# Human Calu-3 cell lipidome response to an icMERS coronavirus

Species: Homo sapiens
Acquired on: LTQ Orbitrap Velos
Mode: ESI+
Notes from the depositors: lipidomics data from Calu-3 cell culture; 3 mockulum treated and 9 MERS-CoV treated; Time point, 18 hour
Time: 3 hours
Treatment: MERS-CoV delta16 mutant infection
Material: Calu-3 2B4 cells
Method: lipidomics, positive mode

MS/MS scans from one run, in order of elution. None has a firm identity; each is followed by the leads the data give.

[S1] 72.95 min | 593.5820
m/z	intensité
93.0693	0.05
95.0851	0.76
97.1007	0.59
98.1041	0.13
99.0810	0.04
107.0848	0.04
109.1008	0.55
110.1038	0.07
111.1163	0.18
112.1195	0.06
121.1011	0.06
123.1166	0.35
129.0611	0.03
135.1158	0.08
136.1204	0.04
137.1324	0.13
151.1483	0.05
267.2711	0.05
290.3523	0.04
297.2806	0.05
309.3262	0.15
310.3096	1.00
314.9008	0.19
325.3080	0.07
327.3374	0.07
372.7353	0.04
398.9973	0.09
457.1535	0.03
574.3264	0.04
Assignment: Low-mass fragments fit 151.1483 C11H19+, 137.1324 C10H17+, 123.1166 C9H15+, 121.1011 C9H13+, 111.1163 C8H15+, 109.1008 C8H13+, 97.1007 C7H13+, 95.0851 C7H11+.

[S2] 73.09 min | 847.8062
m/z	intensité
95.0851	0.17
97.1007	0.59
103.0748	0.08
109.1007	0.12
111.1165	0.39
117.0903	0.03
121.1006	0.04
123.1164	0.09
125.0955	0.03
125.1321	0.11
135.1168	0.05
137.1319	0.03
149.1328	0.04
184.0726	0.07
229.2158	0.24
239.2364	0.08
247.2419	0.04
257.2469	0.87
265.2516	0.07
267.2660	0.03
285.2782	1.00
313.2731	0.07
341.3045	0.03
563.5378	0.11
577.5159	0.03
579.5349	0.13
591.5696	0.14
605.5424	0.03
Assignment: Ion formula probably C55H107O5+.
Assigned peaks: m/z 95.0851 C7H11+; m/z 97.1007 C7H13+; m/z 103.0748 C5H11O2+; m/z 109.1007 C8H13+; m/z 111.1165 C8H15+; m/z 123.1164 C9H15+; m/z 125.1321 C9H17+; m/z 135.1168 C10H15+; m/z 229.2158 C14H29O2+; m/z 239.2364 C16H31O+; m/z 257.2469 C16H33O2+; m/z 265.2516 C18H33O+; m/z 285.2782 C18H37O2+; m/z 313.2731 C19H37O3+; m/z 563.5378 C37H71O3+; m/z 579.5349 C37H71O4+; m/z 591.5696 C39H75O3+

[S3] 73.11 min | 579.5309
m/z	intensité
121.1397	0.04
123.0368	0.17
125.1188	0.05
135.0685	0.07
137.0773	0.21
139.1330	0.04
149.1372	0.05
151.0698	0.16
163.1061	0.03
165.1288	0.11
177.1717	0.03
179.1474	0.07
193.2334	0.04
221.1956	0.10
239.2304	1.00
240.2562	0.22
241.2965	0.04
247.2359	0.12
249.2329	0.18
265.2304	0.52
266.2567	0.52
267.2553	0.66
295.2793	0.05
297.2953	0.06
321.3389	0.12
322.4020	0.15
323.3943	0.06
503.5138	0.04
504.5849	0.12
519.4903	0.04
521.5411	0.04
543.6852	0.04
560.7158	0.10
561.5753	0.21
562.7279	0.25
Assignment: Ion formula C37H71O4+; adduct and structure open. A better scan would help confirm this.

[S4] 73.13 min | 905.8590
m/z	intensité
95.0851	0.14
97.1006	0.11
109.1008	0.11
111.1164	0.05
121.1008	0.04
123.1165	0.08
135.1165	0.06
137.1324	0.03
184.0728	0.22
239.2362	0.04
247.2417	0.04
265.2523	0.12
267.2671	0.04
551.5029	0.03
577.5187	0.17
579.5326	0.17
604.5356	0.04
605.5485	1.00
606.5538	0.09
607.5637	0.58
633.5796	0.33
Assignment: Ion formula probably C57H113N2O5+. A better scan would help confirm this.
Assigned peaks: m/z 95.0851 C7H11+; m/z 97.1006 C7H13+; m/z 109.1008 C8H13+; m/z 111.1164 C8H15+; m/z 121.1008 C9H13+; m/z 123.1165 C9H15+; m/z 135.1165 C10H15+; m/z 184.0728 C9H12O4+•; m/z 247.2417 C18H31+; m/z 265.2523 C18H33O+; m/z 267.2671 C18H35O+; m/z 577.5187 C37H69O4+; m/z 579.5326 C37H71O4+; m/z 605.5485 C39H73O4+; m/z 607.5637 C39H75O4+; m/z 633.5796 C41H77O4+

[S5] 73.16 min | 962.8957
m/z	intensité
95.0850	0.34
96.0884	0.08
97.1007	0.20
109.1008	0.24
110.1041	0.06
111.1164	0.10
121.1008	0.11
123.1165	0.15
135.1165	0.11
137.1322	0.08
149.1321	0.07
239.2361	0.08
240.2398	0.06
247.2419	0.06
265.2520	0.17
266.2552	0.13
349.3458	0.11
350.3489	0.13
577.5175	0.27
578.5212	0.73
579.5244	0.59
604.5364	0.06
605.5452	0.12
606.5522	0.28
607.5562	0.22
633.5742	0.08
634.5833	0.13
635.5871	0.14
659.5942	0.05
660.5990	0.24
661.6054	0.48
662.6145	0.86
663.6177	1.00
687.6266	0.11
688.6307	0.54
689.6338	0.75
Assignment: Ion formula probably C61H118NO6+. What was isolated is the M+2 isotope of that ion.

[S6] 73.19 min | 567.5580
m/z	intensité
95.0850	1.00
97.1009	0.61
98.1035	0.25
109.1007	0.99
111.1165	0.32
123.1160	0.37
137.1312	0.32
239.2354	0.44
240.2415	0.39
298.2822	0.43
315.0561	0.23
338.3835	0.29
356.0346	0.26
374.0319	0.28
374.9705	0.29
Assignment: Ion formula probably C39H71N2+. A better scan would help confirm this.
Assigned peaks: m/z 95.0850 C7H11+; m/z 97.1009 C7H13+; m/z 109.1007 C8H13+; m/z 111.1165 C8H15+; m/z 123.1160 C9H15+

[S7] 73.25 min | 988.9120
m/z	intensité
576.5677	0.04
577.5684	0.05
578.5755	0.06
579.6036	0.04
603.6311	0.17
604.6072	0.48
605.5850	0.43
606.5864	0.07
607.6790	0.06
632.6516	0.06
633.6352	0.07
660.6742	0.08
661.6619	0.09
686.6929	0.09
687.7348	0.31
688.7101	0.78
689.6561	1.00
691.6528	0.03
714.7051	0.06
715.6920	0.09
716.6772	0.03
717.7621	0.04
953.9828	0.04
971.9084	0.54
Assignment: Ion formula probably C63H120NO6+. What was isolated is the M+2 isotope of that ion.

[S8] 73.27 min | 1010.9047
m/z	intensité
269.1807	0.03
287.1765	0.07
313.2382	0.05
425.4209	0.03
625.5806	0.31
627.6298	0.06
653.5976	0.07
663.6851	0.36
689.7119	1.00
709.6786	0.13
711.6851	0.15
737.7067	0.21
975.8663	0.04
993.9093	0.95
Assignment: Ion formula C65H120NO6+; adduct and structure open. Likely class: Glycerolipids. A better scan would help confirm this.
Assigned peaks: m/z 625.5806 C42H75NO2+•; m/z 711.6851 C45H91O5+; m/z 993.9093 C65H119NO5+•

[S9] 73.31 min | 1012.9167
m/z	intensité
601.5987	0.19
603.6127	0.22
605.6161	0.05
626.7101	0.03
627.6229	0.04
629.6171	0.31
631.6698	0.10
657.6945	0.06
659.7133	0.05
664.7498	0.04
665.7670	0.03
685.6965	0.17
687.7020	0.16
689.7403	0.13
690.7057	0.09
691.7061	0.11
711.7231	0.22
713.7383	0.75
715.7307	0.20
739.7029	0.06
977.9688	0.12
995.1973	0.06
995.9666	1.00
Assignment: Ion formula C65H122NO6+; adduct and structure open. A better scan would help confirm this.

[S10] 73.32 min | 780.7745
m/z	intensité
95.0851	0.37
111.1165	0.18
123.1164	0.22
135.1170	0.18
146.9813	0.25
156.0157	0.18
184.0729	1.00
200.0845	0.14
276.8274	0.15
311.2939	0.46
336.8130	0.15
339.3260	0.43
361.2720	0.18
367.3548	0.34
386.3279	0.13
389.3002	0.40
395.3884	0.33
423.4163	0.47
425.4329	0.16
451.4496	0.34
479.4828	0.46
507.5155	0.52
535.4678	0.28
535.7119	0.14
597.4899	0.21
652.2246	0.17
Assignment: Low-mass fragments fit 135.1170 C10H15+, 123.1164 C9H15+, 111.1165 C8H15+, 95.0851 C7H11+.

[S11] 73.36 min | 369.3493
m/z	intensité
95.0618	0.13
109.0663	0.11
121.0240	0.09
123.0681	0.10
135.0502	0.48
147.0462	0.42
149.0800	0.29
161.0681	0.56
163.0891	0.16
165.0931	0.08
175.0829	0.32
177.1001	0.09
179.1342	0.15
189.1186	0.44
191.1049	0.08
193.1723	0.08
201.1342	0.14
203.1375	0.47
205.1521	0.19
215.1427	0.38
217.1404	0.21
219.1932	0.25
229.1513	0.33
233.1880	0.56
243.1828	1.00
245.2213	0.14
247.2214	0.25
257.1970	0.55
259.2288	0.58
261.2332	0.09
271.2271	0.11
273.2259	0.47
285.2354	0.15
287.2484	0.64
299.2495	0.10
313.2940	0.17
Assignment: Ion formula C27H45+; adduct and structure open. A better scan would help confirm this. Some main peaks are unassigned, so the spectrum may be mixed.

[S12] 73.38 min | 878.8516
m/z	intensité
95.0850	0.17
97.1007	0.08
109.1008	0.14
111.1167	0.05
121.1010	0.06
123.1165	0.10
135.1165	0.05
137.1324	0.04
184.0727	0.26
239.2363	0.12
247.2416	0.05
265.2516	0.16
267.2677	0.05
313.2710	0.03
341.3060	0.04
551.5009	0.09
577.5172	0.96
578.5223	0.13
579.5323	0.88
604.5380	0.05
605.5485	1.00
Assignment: Ion formula probably C56H112NO5+. A better scan would help confirm this. Some main peaks are unassigned, so the spectrum may be mixed.

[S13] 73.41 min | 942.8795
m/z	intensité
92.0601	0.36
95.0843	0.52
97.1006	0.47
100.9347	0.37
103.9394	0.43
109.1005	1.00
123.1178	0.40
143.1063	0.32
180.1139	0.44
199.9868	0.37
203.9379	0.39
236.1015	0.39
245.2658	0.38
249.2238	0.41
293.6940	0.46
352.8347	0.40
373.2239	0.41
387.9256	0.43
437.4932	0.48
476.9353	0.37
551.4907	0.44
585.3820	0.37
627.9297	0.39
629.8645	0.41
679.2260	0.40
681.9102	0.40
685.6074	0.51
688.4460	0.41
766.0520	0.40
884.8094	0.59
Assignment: Ion formula probably C61H116NO5+.

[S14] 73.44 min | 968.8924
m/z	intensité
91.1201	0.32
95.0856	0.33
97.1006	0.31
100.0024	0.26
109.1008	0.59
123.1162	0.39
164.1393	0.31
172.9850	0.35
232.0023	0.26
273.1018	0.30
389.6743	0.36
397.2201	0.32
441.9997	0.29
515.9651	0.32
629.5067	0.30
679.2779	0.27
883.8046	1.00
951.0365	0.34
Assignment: Ion formula probably C63H118NO5+. A better scan would help confirm this.

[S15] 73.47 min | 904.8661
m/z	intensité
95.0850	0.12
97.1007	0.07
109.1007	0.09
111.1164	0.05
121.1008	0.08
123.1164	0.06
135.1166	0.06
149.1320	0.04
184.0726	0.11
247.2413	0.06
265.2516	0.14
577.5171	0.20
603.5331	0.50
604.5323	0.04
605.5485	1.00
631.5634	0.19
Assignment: Ion formula probably C58H114NO5+. A better scan would help confirm this.
Assigned peaks: m/z 95.0850 C7H11+; m/z 97.1007 C7H13+; m/z 109.1007 C8H13+; m/z 111.1164 C8H15+; m/z 121.1008 C9H13+; m/z 123.1164 C9H15+; m/z 135.1166 C10H15+; m/z 149.1320 C11H17+; m/z 184.0726 C9H12O4+•; m/z 247.2413 C18H31+; m/z 265.2516 C18H33O+; m/z 577.5171 C37H69O4+; m/z 605.5485 C39H73O4+
